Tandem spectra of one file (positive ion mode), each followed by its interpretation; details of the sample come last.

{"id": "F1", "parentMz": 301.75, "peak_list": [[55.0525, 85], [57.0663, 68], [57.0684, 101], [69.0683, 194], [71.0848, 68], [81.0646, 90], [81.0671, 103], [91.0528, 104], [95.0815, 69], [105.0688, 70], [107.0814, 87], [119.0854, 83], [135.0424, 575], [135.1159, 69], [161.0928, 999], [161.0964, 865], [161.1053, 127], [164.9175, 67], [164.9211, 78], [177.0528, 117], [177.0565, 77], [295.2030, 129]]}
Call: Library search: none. No confident formula. Eluted at 24.4 min.

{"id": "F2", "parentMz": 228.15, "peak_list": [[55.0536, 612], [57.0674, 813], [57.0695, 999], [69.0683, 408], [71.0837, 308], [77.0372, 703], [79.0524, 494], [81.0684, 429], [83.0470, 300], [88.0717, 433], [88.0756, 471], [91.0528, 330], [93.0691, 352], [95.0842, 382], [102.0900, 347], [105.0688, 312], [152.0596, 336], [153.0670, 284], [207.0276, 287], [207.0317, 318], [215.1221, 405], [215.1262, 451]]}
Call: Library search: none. No confident formula. By mass alone: 57.0695 C4H9+. Eluted at 24.4 min.

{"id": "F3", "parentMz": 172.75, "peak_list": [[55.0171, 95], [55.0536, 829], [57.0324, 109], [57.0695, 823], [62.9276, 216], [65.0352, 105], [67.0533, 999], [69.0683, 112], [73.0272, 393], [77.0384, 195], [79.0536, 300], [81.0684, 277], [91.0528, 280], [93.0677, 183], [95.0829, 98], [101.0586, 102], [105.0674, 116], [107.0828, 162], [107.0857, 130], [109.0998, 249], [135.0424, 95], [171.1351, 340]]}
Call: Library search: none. No confident formula. Eluted at 24.4 min.

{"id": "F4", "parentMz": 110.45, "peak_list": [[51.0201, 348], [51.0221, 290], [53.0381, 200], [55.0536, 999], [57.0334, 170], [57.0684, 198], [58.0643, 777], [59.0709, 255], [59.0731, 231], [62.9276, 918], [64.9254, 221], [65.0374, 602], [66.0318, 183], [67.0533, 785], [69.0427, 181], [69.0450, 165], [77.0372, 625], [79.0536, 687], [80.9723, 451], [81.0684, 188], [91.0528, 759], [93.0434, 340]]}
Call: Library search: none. No confident formula. Eluted at 24.4 min.

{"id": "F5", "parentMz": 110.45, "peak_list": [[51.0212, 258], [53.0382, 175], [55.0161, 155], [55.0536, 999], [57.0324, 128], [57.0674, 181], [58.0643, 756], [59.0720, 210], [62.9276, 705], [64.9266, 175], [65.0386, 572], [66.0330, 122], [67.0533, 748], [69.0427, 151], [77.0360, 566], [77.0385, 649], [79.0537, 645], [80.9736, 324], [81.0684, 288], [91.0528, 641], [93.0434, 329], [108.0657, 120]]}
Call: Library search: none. No confident formula. Eluted at 24.4 min.

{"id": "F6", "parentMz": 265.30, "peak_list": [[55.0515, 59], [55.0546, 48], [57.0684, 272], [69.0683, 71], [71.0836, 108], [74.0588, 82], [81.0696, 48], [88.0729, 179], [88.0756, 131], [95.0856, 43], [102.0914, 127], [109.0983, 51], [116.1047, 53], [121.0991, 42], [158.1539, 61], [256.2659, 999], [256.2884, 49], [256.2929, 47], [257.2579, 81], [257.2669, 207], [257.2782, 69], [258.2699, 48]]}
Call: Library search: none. No confident formula. Eluted at 24.4 min.

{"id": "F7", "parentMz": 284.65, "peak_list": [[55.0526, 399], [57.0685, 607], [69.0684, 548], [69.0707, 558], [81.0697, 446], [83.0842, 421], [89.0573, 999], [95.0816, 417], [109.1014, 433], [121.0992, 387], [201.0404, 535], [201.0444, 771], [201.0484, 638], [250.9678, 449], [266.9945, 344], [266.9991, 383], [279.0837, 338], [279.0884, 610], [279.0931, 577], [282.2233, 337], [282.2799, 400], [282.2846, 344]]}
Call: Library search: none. No confident formula. By mass alone: 81.0697 C6H9+. Eluted at 24.4 min.

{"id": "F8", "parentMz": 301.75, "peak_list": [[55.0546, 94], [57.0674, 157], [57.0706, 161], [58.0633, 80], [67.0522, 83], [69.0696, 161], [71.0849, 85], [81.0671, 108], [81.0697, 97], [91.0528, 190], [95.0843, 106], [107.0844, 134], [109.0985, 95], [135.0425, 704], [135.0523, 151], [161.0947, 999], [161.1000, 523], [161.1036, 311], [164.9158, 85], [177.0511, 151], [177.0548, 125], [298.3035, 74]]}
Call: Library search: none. No confident formula. By mass alone: 81.0697 C6H9+, 69.0696 C5H9+, 55.0546 C4H7+. Eluted at 24.4 min.

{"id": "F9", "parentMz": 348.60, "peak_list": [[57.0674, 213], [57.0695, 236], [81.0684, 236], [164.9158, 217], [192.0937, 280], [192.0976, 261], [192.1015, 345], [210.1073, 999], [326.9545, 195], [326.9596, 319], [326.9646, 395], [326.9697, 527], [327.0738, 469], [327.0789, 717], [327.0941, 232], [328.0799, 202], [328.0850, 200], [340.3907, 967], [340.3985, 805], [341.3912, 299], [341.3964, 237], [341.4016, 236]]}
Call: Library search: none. No confident formula. By mass alone: 57.0695 C4H9+. Eluted at 24.4 min.

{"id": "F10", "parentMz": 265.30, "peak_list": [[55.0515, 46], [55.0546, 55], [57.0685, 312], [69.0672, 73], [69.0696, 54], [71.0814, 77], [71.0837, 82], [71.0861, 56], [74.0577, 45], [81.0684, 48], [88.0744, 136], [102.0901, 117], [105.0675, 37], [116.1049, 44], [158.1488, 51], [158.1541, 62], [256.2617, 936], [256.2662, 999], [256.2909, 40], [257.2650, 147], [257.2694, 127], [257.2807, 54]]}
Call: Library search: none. No confident formula. By mass alone: 55.0546 C4H7+. Eluted at 24.4 min.

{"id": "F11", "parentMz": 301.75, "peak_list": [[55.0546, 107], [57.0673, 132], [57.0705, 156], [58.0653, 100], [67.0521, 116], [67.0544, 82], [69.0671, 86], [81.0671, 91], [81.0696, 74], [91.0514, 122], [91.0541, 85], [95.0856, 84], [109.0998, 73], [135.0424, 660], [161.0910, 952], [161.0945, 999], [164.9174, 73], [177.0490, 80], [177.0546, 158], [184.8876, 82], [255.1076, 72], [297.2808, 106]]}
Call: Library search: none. No confident formula. By mass alone: 95.0856 C7H11+, 91.0541 C7H7+, 81.0696 C6H9+, 67.0544 C5H7+, 58.0653 C3H8N+, 55.0546 C4H7+. Eluted at 24.4 min.

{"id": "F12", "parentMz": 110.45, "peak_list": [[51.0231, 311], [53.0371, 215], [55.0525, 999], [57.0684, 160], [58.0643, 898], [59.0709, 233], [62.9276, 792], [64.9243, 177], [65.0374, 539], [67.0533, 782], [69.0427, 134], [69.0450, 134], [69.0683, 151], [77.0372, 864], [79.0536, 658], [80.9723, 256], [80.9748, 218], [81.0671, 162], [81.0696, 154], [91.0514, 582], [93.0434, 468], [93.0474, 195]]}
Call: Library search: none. No confident formula. Eluted at 24.4 min.

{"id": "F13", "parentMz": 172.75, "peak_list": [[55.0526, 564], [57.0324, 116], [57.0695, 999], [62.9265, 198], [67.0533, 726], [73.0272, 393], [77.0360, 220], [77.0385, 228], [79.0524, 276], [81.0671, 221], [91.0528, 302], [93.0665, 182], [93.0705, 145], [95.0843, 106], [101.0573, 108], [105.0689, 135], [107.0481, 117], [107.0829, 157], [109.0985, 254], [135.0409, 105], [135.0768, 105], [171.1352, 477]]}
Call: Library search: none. No confident formula. Eluted at 24.4 min.

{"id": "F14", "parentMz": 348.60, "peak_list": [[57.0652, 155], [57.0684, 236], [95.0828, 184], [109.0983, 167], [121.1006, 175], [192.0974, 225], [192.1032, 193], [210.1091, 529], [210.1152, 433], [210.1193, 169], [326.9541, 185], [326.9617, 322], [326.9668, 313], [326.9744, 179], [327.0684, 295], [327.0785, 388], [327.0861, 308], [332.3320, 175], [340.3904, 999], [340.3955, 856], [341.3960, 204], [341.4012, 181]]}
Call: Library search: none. No confident formula. Eluted at 24.4 min.

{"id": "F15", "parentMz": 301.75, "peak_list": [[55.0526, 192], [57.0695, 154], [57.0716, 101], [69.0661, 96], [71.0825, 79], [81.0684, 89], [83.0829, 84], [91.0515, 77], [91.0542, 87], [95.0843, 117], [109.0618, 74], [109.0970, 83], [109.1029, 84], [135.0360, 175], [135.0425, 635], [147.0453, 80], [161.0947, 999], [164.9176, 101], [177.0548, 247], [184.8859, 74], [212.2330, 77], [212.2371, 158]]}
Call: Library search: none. No confident formula. By mass alone: 91.0542 C7H7+, 57.0695 C4H9+. Eluted at 24.4 min.

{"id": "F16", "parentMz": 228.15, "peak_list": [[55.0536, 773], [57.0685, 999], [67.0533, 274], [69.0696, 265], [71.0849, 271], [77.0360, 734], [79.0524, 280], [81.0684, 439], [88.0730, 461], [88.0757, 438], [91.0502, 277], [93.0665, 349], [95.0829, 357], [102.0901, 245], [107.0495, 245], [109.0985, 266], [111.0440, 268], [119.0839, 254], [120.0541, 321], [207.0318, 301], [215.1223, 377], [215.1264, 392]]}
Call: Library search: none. No confident formula. By mass alone: 69.0696 C5H9+. Eluted at 24.4 min.

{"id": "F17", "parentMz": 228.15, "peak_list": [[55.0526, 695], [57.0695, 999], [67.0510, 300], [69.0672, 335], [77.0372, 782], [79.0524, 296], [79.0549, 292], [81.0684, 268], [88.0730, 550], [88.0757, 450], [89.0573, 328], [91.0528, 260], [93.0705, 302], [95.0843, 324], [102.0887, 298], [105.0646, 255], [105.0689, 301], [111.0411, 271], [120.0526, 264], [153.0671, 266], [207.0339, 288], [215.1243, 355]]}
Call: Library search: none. No confident formula. By mass alone: 57.0695 C4H9+. Eluted at 24.4 min.

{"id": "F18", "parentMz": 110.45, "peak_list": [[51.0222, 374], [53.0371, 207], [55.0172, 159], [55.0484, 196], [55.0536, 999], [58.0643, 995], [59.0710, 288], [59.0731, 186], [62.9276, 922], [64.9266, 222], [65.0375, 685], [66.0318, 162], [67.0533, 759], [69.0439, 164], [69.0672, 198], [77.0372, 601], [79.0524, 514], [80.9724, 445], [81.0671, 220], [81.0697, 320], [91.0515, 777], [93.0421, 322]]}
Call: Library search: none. No confident formula. Eluted at 24.4 min.

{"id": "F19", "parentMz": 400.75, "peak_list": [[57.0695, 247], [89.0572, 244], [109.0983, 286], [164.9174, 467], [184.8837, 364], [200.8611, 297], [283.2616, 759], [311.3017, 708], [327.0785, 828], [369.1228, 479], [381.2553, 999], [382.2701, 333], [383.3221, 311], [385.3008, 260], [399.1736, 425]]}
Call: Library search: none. No confident formula. By mass alone: 57.0695 C4H9+. Eluted at 24.4 min.

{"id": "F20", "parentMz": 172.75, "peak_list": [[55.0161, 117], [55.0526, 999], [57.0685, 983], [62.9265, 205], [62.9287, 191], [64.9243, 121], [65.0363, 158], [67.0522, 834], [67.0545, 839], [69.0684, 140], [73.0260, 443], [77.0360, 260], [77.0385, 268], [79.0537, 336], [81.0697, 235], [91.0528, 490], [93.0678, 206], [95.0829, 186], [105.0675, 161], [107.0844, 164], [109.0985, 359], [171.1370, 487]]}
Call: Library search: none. No confident formula. Eluted at 24.4 min.

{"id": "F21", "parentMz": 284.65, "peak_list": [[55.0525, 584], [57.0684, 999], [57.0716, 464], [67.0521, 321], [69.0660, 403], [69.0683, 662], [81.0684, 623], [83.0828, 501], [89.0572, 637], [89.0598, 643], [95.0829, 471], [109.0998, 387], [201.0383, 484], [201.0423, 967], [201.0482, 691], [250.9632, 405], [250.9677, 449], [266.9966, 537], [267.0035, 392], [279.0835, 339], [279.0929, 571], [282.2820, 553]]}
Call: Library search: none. No confident formula. Eluted at 24.4 min.

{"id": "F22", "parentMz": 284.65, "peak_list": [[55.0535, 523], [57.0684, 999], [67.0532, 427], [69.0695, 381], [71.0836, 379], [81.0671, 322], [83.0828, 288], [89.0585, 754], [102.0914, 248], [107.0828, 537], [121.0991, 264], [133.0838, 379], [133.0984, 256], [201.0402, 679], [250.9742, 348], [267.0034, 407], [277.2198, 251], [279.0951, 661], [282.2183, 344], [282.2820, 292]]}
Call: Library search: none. No confident formula. By mass alone: 69.0695 C5H9+. Eluted at 24.4 min.

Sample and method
Species named by the depositors: Water
This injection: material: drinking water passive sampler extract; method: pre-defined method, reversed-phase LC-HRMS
